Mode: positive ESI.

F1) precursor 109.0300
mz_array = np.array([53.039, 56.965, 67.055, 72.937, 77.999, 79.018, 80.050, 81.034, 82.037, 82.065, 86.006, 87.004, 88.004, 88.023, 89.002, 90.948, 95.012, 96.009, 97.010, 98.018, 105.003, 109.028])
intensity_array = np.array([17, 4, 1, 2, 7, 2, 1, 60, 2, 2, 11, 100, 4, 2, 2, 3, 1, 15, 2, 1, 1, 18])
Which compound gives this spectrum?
Ion C6H5O2+, likely [M+H]+ of C6H4O2; structure open. Much of the strong signal is not assigned to this ion. Observed at 1.1 min.

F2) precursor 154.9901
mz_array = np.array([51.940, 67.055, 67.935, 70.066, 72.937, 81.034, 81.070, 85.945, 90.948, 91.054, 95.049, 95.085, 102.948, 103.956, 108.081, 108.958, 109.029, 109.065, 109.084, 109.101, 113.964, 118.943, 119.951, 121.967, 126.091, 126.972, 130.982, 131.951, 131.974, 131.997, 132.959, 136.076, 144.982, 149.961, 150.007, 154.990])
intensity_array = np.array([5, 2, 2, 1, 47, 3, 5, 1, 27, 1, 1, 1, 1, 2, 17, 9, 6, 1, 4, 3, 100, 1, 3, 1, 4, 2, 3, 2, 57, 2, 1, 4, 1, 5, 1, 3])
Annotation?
Reads as inorganic or metal-containing ion. Observed at 1.1 min.

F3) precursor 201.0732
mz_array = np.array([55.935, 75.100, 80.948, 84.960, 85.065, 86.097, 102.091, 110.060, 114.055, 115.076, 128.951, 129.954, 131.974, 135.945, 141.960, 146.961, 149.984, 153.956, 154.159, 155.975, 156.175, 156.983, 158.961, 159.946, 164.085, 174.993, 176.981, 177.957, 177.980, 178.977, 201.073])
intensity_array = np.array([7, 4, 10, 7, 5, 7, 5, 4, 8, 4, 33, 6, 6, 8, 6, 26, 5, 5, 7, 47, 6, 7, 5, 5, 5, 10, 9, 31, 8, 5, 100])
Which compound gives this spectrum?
Reads as inorganic or metal-containing ion. Observed at 1.1 min.

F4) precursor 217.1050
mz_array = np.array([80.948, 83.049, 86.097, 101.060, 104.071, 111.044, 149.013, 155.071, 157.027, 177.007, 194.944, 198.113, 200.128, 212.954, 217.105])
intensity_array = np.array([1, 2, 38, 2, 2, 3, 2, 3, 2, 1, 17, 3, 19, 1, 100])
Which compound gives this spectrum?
[M+Na]+ of C9H14N4O; best candidate, uncertain: Azimexon, CC(C)(N1CC1C#N)N1CC1C(N)=O. A better scan would help confirm this. Observed at 1.2 min.
Peak formulas, by exact mass: 217.105 = C9H14N4NaO+ (precursor) | 86.097 = C5H12N+ | 83.049 = C5H7O+
Ranked candidates for C9H14N4O [M+Na]+: Azimexon, CC(C)(N1CC1C#N)N1CC1C(N)=O: 0.56 | other: 0.44

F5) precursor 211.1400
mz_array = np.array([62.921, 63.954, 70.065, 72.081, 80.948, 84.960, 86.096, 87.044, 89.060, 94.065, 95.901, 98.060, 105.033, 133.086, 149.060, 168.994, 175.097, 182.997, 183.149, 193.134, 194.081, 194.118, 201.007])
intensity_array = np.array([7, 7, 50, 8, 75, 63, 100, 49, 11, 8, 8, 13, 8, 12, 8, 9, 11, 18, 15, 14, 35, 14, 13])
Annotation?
By mass alone: 89.060 C4H9O2+, 87.044 C4H7O2+, 86.096 C5H12N+, 72.081 C4H10N+. Observed at 1.2 min.

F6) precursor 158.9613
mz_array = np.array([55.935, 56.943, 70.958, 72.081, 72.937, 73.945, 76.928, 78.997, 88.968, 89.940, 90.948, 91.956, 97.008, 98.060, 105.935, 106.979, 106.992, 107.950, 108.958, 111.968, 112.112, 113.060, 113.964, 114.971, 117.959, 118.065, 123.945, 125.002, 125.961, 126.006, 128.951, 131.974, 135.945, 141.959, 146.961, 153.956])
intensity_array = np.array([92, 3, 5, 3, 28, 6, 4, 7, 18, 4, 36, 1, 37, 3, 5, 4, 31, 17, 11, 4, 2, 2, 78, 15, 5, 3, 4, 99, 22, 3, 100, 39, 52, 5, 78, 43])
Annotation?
Reads as inorganic or metal-containing ion. Observed at 1.2 min.

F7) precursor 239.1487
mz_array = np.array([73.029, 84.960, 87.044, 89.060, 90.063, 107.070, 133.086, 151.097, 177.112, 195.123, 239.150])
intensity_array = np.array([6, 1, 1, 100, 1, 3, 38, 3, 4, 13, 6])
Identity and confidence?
Likely pentaethylene glycol, OCCOCCOCCOCCOCCO (C10H22O6, [M+H]+). Likely class: Organooxygen compounds. Observed at 1.1 min.
Peak formulas, by exact mass: 239.150 = C10H23O6+ (precursor) | 195.123 = C8H19O5+ | 133.086 = C6H13O3+ (piece *CCOCCOCCO) | 89.060 = C4H9O2+ (piece *CCOCCO) | 73.029 = C3H5O2+
Ranked candidates for C10H22O6 [M+H]+: pentaethylene glycol, OCCOCCOCCOCCOCCO: 0.88 | other: 0.12

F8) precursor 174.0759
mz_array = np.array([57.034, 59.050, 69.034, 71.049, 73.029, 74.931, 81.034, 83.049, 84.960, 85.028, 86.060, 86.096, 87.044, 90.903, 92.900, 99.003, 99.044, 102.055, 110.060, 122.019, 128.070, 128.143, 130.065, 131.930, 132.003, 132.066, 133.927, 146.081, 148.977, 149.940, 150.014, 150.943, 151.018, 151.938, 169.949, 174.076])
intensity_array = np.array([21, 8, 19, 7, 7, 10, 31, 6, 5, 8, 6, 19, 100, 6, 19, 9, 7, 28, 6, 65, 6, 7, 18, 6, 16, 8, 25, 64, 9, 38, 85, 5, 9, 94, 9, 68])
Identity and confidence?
Tentative composition C7H12NO4+. This spectrum alone may not be enough to confirm it. Observed at 1.1 min.

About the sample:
Source given for the study: environmental samples
Instrument: Q Exactive
Study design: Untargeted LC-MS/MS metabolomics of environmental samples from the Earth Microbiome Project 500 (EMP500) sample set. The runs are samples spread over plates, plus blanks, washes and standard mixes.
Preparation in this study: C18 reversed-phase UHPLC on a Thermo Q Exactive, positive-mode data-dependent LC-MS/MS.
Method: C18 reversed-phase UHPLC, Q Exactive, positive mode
Study: EMP 500 Metabolomics
